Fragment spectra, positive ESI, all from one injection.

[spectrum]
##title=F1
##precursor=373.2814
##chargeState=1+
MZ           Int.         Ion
70.066       174          C4H8N+
72.081       122          C4H10N+
74.060       30
84.045       81           C4H6NO+
84.081       485          C5H10N+
86.097       999          C5H12N+
101.107      32
102.055      48           C4H8NO2+
110.072      34
129.102      792
130.050      71           C5H8NO3+
130.087      49           C6H12NO2+
147.077      80           C5H11N2O3+
147.113      57           C6H15N2O2+
148.060      63           C5H10NO4+
197.165      65           C11H21N2O+
199.181      321          C11H23N2O+
227.176      86           C12H23N2O2+
229.155      50           C11H21N2O3+
242.186      55           C12H24N3O2+
261.145      49
373.282      137          C18H37N4O4+ precursor
-> Tentatively Lys-Ile-Leu, CCC(C)C(NC(=O)C(N)CCCCN)C(=O)NC(CC(C)C)C(=O)O or a related isomer (C18H36N4O4, [M+H]+). Retention 80 s.

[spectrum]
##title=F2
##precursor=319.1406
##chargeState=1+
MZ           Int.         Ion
70.065       598          C4H8N+
72.081       444          C4H10N+
84.045       201          C4H6NO+
84.081       327          C5H10N+
86.060       123          C4H8NO+
86.097       522          C5H12N+
87.055       132          C3H7N2O+
110.071      203          C5H8N3+
120.081      333          C8H10N+
129.102      265
130.065      618          C9H8N+
132.081      167          C9H10N+
146.060      180          C9H8NO+
159.092      171          C10H11N2+
188.071      999          C11H10NO2+
205.098      179          C11H13N2O2+
239.081      119          C14H11N2O2+ (CH8N2O2 lost)
243.077      223          C13H11N2O3+ (C2H8N2O lost)
260.103      131          C13H14N3O3+ (C2H5NO lost)
284.103      103          C15H14N3O3+ (H2O + NH3 lost)
285.086      263
302.113      232          C15H16N3O4+ (NH3 lost)
-> Likely Asn-Trp, NC(=O)CC(N)C(=O)NC(Cc1c[nH]c2ccccc12)C(=O)O or a close isomer (C15H18N4O4, [M+H]+). Class: Carboxylic acids and derivatives. Retention 81 s.
Structure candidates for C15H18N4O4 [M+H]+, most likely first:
- Asn-Trp, NC(=O)CC(N)C(=O)NC(Cc1c[nH]c2ccccc12)C(=O)O: 73%
- none of these: 27%

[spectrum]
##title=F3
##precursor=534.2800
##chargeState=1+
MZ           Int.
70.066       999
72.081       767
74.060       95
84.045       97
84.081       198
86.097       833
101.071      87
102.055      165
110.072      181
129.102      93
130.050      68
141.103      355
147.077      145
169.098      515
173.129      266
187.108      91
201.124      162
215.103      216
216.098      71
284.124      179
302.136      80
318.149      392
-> Small ions: 169.098 C8H13N2O2+, 141.103 C7H13N2O+, 130.050 C5H8NO3+, 102.055 C4H8NO2+, 101.071 C4H9N2O+, 86.097 C5H12N+, 84.081 C5H10N+, 84.045 C4H6NO+, 74.060 C3H8NO+, 72.081 C4H10N+, 70.066 C4H8N+. No formula scored well. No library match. Retention 82 s.

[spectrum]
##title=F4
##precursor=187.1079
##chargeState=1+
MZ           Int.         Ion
55.935       31
70.066       999          C4H8N+
72.081       114          C4H10N+
84.045       67           C4H6NO+
86.097       57           C5H12N+
101.071      50           C4H9N2O+ (C4H6O2 lost)
102.055      36
116.071      35
118.065      104
128.951      32
141.066      31
144.081      91
146.060      444
159.113      34
170.061      50
187.108      178          C8H15N2O3+ precursor
-> Tentatively H-pro-ala-oh, CC(NC(=O)C1CCCN1)C(=O)O or a related isomer (C8H14N2O3, [M+H]+). Class: Carboxylic acids and derivatives. Retention 83 s.
Structure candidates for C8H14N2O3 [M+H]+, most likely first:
- H-pro-ala-oh, CC(NC(=O)C1CCCN1)C(=O)O: 62%
- none of these: 38%

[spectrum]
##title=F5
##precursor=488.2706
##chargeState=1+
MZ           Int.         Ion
70.066       268          C4H8N+
72.081       999          C4H10N+
84.045       186          C4H6NO+
84.081       168          C5H10N+
86.097       896          C5H12N+
90.055       73           C3H8NO2+
101.071      92           C4H9N2O+
102.055      165          C4H8NO2+
129.102      329
130.050      119          C5H8NO3+
143.118      215          C7H15N2O+
147.077      278          C5H11N2O3+
171.113      418          C8H15N2O2+
199.181      75           C11H23N2O+
201.087      215          C8H13N2O4+
201.123      201          C9H17N2O3+
215.139      90           C10H19N2O3+
229.119      322          C10H17N2O4+
242.150      74           C11H20N3O3+
244.093      128          C9H14N3O5+
245.077      97           C9H13N2O6+
260.162      78           C11H22N3O4+
-> Ion formula probably C21H38N5O8+. Retention 83 s.

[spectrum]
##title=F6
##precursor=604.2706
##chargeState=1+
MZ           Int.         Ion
70.065       212          C4H8N+
72.081       209          C4H10N+
83.060       80           C4H7N2+
84.044       62           C4H6NO+
84.081       62           C5H10N+
86.097       543          C5H12N+
101.071      84           C4H9N2O+
102.055      67           C4H8NO2+
110.071      999          C5H8N3+
120.080      60           C8H10N+
129.102      196
147.077      67           C5H11N2O3+
199.182      62
212.121      59
216.098      65           C8H14N3O4+
241.083      56           C11H9N6O+
243.136      58           C12H15N6+
257.140      236          C14H17N4O+
285.135      258          C15H17N4O2+
287.896      49
382.154      61           C24H20N3O2+
-> Ion formula probably C27H38N7O9+. Retention 84 s.

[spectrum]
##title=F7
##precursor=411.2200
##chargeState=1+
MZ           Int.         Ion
70.066       633          C4H8N+
72.081       395          C4H10N+
84.045       352          C4H6NO+
84.081       547          C5H10N+
86.097       685          C5H12N+
102.055      254          C4H8NO2+
104.053      173
106.050      92           C3H8NO3+
110.071      301          C5H8N3+
120.081      582          C8H10N+
124.088      138          C6H10N3+
129.103      302
130.051      88           C5H8NO3+
136.076      163          C8H10NO+
166.086      178          C9H12NO2+
170.093      428          C7H12N3O2+
211.106      221          C8H16N2NaO3+
264.170      403          C12H23N3NaO2+
310.174      391          C13H25N3NaO4+
349.222      197          C16H30N4NaO3+ (CH2O3 lost)
393.211      87           C17H30N4NaO5+ (H2O lost)
411.222      999          C17H32N4NaO6+ precursor
-> Ion C17H32N4NaO6+, likely [M+Na]+ of C17H32N4O6; structure open. Retention 84 s.

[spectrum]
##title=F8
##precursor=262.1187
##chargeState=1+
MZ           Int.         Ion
56.050       41           C3H6N+
70.065       142          C4H8N+
72.081       56           C4H10N+
85.040       151          C3H5N2O+
86.097       289          C5H12N+
88.022       53
104.053      89
120.081      91           C8H10N+
130.065      169          C9H8N+
132.081      341          C9H10N+
144.081      41           C10H10N+
146.060      168          C9H8NO+
159.092      109          C10H11N2+
170.061      50           C11H8NO+ (C2H8N2O2 lost)
187.087      82           C11H11N2O+ (C2H5NO2 lost)
188.071      999          C11H10NO2+ (C2H6N2O lost)
189.074      46
199.087      45           C12H11N2O+ (CH5NO2 lost)
205.098      270          C11H13N2O2+ (C2H3NO lost)
216.114      200          C12H14N3O+ (CH2O2 lost)
244.108      90           C13H14N3O2+ (H2O lost)
262.118      79           C13H16N3O3+ precursor
-> Likely Glycyl-tryptophan, NCC(=O)NC(Cc1c[nH]c2ccccc12)C(=O)O or a close isomer (C13H15N3O3, [M+H]+). Class: Carboxylic acids and derivatives. Retention 85 s.
Structure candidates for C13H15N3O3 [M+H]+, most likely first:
- Glycyl-tryptophan, NCC(=O)NC(Cc1c[nH]c2ccccc12)C(=O)O: 74%
- none of these: 26%

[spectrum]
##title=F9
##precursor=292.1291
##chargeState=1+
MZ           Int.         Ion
56.050       107          C3H6N+
60.045       211          C2H6NO+
70.066       326          C4H8N+
72.081       229          C4H10N+
74.061       117          C3H8NO+
84.045       279          C4H6NO+
84.081       344          C5H10N+
86.097       576          C5H12N+
110.072      183          C5H8N3+
115.050      102          C4H7N2O2+
120.081      80           C8H10N+
129.102      561
130.066      92           C9H8N+
132.081      71           C9H10N+
136.076      86           C8H10NO+
146.060      101          C9H8NO+
156.077      89           C6H10N3O2+
159.092      99           C10H11N2+
188.071      999          C11H10NO2+
205.098      515          C11H13N2O2+ (C3H5NO2 lost)
246.124      79           C13H16N3O2+ (CH2O2 lost)
292.129      146          C14H18N3O4+ precursor
-> Likely NC(CO)C(=O)NC(Cc1c[nH]c2ccccc12)C(=O)O or a close isomer (C14H17N3O4, [M+H]+). Class: Carboxylic acids and derivatives. Retention 86 s.
Structure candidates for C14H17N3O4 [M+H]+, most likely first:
- NC(CO)C(=O)NC(Cc1c[nH]c2ccccc12)C(=O)O: 72%
- none of these: 28%

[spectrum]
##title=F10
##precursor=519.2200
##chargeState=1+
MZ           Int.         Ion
70.066       626          C4H8N+
72.081       382          C4H10N+
84.045       419          C4H6NO+
86.097       999          C5H12N+
87.100       101
102.055      429          C4H8NO2+
110.072      124          C5H8N3+
129.066      116          C5H9N2O2+
129.103      184
130.050      123          C5H8NO3+
132.102      173          C6H14NO2+
136.076      118          C8H10NO+
141.103      134          C7H13N2O+
147.077      153          C5H11N2O3+
169.098      295          C8H13N2O2+
187.108      434          C8H15N2O3+
195.077      122          C9H11N2O3+
197.129      213          C10H17N2O2+
215.104      115
215.139      168          C10H19N2O3+
241.082      204          C10H13N2O5+
243.134      386          C11H19N2O4+
-> Ion formula probably C23H31N6O8+. This ion alone may not settle the call. Retention 86 s.

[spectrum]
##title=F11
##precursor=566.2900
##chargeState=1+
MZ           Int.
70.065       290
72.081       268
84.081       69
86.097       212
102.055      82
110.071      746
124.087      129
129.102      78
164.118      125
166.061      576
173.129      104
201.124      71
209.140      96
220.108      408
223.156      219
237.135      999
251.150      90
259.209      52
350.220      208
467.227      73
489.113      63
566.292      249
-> Small ions: 164.118 C9H14N3+, 124.087 C6H10N3+, 110.071 C5H8N3+, 102.055 C4H8NO2+, 86.097 C5H12N+, 84.081 C5H10N+, 72.081 C4H10N+, 70.065 C4H8N+. No formula scored well. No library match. Retention 88 s.

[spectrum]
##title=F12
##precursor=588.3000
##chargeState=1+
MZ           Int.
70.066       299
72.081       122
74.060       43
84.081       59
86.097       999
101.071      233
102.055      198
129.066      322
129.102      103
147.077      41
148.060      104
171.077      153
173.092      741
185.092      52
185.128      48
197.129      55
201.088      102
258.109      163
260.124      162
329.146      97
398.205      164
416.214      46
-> Small ions: 173.092 C7H13N2O3+, 171.077 C7H11N2O3+, 129.066 C5H9N2O2+, 102.055 C4H8NO2+, 101.071 C4H9N2O+, 86.097 C5H12N+, 84.081 C5H10N+, 72.081 C4H10N+, 70.066 C4H8N+. No formula scored well. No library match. Retention 88 s.

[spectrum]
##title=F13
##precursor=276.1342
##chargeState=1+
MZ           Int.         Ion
70.066       78           C4H8N+
72.081       41           C4H10N+
84.081       47           C5H10N+
86.097       70           C5H12N+
99.055       83           C4H7N2O+
110.071      31
120.081      46           C8H10N+
129.103      51
130.065      37
132.081      53           C9H10N+
146.060      117          C9H8NO+
159.092      45           C10H11N2+
187.087      40           C11H11N2O+ (C3H7NO2 lost)
188.071      999          C11H10NO2+ (C3H8N2O lost)
189.074      38
205.098      466          C11H13N2O2+ (C3H5NO lost)
230.129      35
253.880      40
276.134      77           C14H18N3O3+ precursor
-> Likely Alanyl-tryptophan, CC(N)C(=O)NC(Cc1c[nH]c2ccccc12)C(=O)O or a close isomer (C14H17N3O3, [M+H]+). Retention 89 s.
Structure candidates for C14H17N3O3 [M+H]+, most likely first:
- Alanyl-tryptophan, CC(N)C(=O)NC(Cc1c[nH]c2ccccc12)C(=O)O: 73%
- none of these: 27%

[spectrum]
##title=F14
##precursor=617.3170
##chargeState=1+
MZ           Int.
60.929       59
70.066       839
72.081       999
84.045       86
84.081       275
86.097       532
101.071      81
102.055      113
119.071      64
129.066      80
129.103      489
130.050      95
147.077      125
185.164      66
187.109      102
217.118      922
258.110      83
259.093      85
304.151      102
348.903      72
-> Small ions: 147.077 C5H11N2O3+, 130.050 C5H8NO3+, 129.066 C5H9N2O2+, 119.071 C5H11O3+, 102.055 C4H8NO2+, 101.071 C4H9N2O+, 86.097 C5H12N+, 84.081 C5H10N+, 84.045 C4H6NO+, 72.081 C4H10N+, 70.066 C4H8N+. No formula scored well. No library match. Retention 89 s.

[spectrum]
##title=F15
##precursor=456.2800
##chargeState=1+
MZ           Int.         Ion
70.066       798          C4H8N+
72.081       199          C4H10N+
84.045       86           C4H6NO+
84.081       368          C5H10N+
86.097       506          C5H12N+
110.072      229          C5H8N3+
116.071      115          C5H10NO2+
120.081      108          C8H10N+
129.102      288
136.076      41           C8H10NO+
141.103      111          C7H13N2O+
156.077      123          C6H10N3O2+
173.092      999          C7H13N2O3+
183.149      126          C10H19N2O+
185.165      276          C10H21N2O+
207.113      41           C11H15N2O2+
213.161      204          C11H21N2O2+
215.140      77           C10H19N2O3+
229.094      77           C8H13N4O4+
244.129      247          C10H18N3O4+
245.113      234          C10H17N2O5+
341.256      43
-> Ion formula probably C21H38N5O6+. Retention 90 s.

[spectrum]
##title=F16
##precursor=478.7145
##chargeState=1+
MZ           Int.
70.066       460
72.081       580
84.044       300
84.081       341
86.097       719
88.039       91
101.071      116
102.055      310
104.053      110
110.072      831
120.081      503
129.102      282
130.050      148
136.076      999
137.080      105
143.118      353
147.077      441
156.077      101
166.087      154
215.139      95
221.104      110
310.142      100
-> Small ions: 147.077 C5H11N2O3+, 143.118 C7H15N2O+, 136.076 C8H10NO+, 130.050 C5H8NO3+, 120.081 C8H10N+, 110.072 C5H8N3+, 102.055 C4H8NO2+, 101.071 C4H9N2O+, 88.039 C3H6NO2+, 86.097 C5H12N+, 84.081 C5H10N+, 84.044 C4H6NO+, 72.081 C4H10N+, 70.066 C4H8N+. No formula scored well. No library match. Retention 91 s.

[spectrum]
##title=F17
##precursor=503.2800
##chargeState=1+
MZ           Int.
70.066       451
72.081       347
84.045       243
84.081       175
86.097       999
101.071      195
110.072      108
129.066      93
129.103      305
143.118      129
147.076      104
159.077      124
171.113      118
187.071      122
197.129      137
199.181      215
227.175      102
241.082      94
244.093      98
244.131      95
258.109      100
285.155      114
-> Small ions: 159.077 C6H11N2O3+, 147.076 C5H11N2O3+, 143.118 C7H15N2O+, 129.066 C5H9N2O2+, 101.071 C4H9N2O+, 86.097 C5H12N+, 84.081 C5H10N+, 84.045 C4H6NO+, 72.081 C4H10N+, 70.066 C4H8N+. No formula scored well. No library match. Retention 91 s.

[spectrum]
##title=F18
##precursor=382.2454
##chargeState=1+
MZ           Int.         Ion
70.066       378          C4H8N+
72.081       373          C4H10N+
74.060       80           C3H8NO+
84.045       92           C4H6NO+
84.081       184          C5H10N+
86.097       344          C5H12N+
90.055       78           C3H8NO2+
102.055      33
104.053      68
110.071      999          C5H8N3+
112.087      32
120.081      116          C8H10N+
129.102      123
136.076      66           C8H10NO+
138.067      81           C6H8N3O+
156.077      116          C6H10N3O2+
178.134      147          C10H16N3+
189.088      103          C7H13N2O4+
217.083      63
223.156      411          C11H19N4O+
251.151      410          C12H19N4O2+
382.246      99           C18H32N5O4+ precursor
-> Tentatively CCC(C)C(NC(=O)C(Cc1cnc[nH]1)NC(=O)C(N)CC(C)C)C(=O)O or a related isomer (C18H31N5O4, [M+H]+). Class: Polypeptides. Retention 92 s.

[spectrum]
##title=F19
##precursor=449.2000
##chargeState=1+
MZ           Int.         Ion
56.050       91           C3H6N+
70.066       999          C4H8N+
72.081       729          C4H10N+
74.061       93           C3H8NO+
84.045       181          C4H6NO+
84.081       253          C5H10N+
86.097       831          C5H12N+
101.071      91           C4H9N2O+
102.055      216          C4H8NO2+
104.053      509
110.071      274          C5H8N3+
118.086      82           C5H12NO2+
120.081      323          C8H10N+
129.103      307
143.118      297          C7H15N2O+
150.059      173
171.113      162          C8H15N2O2+
173.092      179          C7H13N2O3+
187.108      164          C8H15N2O3+
201.087      161          C8H13N2O4+
203.103      323          C8H15N2O4+
261.090      327
-> Ion C19H30N4NaO7+, likely [M+Na]+ of C19H30N4O7; structure open. This scan alone may not settle the call. Retention 94 s.

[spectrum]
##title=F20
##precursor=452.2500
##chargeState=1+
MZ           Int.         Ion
70.065       527          C4H8N+
72.081       495          C4H10N+
74.060       158          C3H8NO+
84.045       442          C4H6NO+
84.081       260          C5H10N+
86.097       999          C5H12N+
88.040       59           C3H6NO2+
102.055      183          C4H8NO2+
110.071      391          C5H8N3+
120.081      356          C8H10N+
129.103      405
130.050      82           C5H8NO3+
136.076      191          C8H10NO+
166.061      71           C7H8N3O2+
166.086      88           C9H12NO2+
220.109      60           C11H14N3O2+
237.135      231          C11H17N4O2+
251.151      90           C12H19N4O2+
274.187      58           C11H24N5O3+
282.143      151          C11H21N3NaO4+
353.181      404
452.250      445          C19H35N5NaO6+ precursor
-> Ion formula probably C19H35N5NaO6+. This ion alone may not settle the call. Retention 95 s.

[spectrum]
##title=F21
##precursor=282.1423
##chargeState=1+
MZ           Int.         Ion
56.050       23           C3H6N+
59.036       16
70.066       202          C4H8N+
72.081       47           C4H10N+
74.060       40           C3H8NO+
84.045       47           C4H6NO+
84.081       50           C5H10N+
86.096       223          C5H12N+
89.060       38           C4H9O2+
110.071      31           C5H8N3+
113.155      18
120.081      106          C8H10N+
129.102      86
136.076      24           C8H10NO+
265.116      37           C11H18N2NaO4+ (NH3 lost)
282.143      999          C11H21N3NaO4+ precursor
-> Ion C11H21N3NaO4+, likely [M+Na]+ of C11H21N3O4; structure open. Class: Carboxylic acids and derivatives. This ion alone may not settle the call. Retention 95 s.

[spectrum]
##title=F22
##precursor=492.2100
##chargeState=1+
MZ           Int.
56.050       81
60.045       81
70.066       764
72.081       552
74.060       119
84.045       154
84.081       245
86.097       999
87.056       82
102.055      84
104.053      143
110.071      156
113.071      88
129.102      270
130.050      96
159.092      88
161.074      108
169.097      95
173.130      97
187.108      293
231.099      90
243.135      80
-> Small ions: 169.097 C8H13N2O2+, 159.092 C10H11N2+, 130.050 C5H8NO3+, 113.071 C5H9N2O+, 110.071 C5H8N3+, 102.055 C4H8NO2+, 87.056 C3H7N2O+, 86.097 C5H12N+, 84.081 C5H10N+, 84.045 C4H6NO+, 74.060 C3H8NO+, 72.081 C4H10N+, 70.066 C4H8N+, 60.045 C2H6NO+, 56.050 C3H6N+. No formula scored well. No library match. Retention 96 s.

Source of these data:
Organism: Mus musculus
Acquired on: Q Exactive
Preparation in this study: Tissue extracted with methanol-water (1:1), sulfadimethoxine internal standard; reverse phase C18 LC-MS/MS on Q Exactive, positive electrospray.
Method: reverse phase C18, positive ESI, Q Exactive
Extract: methanol-water (1:1)
Dataset: ABX 3D Mouse Plates 1-16
Repository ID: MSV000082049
